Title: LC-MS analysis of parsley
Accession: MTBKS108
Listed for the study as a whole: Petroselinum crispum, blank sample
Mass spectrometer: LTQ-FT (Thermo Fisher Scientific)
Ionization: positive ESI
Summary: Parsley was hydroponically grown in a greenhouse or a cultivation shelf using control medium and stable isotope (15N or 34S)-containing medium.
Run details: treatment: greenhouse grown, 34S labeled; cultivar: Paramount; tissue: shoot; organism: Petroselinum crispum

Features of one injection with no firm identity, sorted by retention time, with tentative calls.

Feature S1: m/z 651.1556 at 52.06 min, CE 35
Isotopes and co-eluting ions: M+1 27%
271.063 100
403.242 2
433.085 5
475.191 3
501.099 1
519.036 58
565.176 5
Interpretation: The ion is C29H31O17+. This scan alone may not settle the call.

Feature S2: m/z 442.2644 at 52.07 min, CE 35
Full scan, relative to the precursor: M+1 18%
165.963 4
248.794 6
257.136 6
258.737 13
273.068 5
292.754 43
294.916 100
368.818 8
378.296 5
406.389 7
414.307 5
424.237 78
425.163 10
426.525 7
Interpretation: Ion formula probably C19H40NO10+. This scan alone may not settle the call. Some main peaks are unassigned, so the spectrum may be mixed.

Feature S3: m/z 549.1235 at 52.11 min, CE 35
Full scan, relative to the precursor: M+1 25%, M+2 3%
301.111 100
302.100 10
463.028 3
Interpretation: The ion is C25H25O14+. This scan alone may not settle the call.

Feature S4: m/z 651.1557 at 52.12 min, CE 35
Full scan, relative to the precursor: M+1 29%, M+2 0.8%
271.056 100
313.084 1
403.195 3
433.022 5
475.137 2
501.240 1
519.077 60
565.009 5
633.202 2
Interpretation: The ion is C29H31O17+. This scan alone may not settle the call.

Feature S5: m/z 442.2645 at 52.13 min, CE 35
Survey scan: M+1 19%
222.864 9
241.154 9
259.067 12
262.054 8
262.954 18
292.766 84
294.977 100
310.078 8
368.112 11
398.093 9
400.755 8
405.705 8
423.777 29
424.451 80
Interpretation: Ion formula probably C19H40NO10+. This scan alone may not settle the call. Some main peaks are unassigned, so the spectrum may be mixed.

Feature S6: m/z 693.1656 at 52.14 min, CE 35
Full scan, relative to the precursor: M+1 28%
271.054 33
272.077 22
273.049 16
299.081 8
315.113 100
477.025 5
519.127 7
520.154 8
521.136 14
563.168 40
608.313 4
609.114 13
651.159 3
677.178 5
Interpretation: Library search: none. Formula candidates: C30H30N4NaO14+ 0.09.

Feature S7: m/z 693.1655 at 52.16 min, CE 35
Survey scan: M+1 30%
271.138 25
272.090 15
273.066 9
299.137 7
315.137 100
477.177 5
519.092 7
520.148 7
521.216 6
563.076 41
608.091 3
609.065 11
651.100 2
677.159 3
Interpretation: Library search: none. Formula candidates: C23H39N2O18P2+ 0.25.

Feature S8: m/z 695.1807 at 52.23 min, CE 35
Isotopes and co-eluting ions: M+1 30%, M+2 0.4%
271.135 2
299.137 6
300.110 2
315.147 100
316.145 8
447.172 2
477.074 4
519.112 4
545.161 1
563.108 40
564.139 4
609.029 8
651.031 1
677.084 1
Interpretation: The ion is C31H35O18+. This scan alone may not settle the call. Some main peaks are unassigned, so the spectrum may be mixed.

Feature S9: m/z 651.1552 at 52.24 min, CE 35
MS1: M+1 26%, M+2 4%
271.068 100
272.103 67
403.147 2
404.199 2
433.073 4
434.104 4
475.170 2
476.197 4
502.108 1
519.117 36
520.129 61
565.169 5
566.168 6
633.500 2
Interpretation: The ion is C29H31O17+. This scan alone may not settle the call.

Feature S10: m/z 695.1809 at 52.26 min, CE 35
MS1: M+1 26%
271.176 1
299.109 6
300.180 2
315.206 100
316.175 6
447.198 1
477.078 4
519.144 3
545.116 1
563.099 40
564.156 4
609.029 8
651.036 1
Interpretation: The ion is C31H35O18+. This scan alone may not settle the call. Some main peaks are unassigned, so the spectrum may be mixed.

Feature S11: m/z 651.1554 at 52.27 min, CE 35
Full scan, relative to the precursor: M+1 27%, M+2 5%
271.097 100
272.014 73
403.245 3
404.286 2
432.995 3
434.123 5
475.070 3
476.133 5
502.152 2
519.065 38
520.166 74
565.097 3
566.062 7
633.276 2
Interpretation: The ion is C29H31O17+. This scan alone may not settle the call.

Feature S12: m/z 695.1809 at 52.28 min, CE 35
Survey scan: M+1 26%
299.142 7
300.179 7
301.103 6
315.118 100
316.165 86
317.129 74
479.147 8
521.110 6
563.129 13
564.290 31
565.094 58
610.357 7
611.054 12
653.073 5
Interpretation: The ion is C31H35O18+. This scan alone may not settle the call.

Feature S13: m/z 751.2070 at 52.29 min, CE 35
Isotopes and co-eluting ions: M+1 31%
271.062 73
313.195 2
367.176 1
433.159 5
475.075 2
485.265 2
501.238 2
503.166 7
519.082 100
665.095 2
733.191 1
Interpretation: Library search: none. Formula candidates: C28H40N4O18P+ 0.11.

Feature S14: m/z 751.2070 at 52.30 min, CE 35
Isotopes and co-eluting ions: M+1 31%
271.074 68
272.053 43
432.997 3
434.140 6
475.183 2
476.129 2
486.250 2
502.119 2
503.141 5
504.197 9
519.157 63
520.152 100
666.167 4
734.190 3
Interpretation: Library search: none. Formula candidates: C28H40N4O18P+ 0.15.

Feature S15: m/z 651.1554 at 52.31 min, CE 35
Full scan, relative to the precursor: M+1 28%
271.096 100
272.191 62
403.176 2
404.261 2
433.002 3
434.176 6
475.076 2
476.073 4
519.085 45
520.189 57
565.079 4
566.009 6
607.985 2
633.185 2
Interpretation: The ion is C29H31O17+. This scan alone may not settle the call. Some main peaks are unassigned, so the spectrum may be mixed.
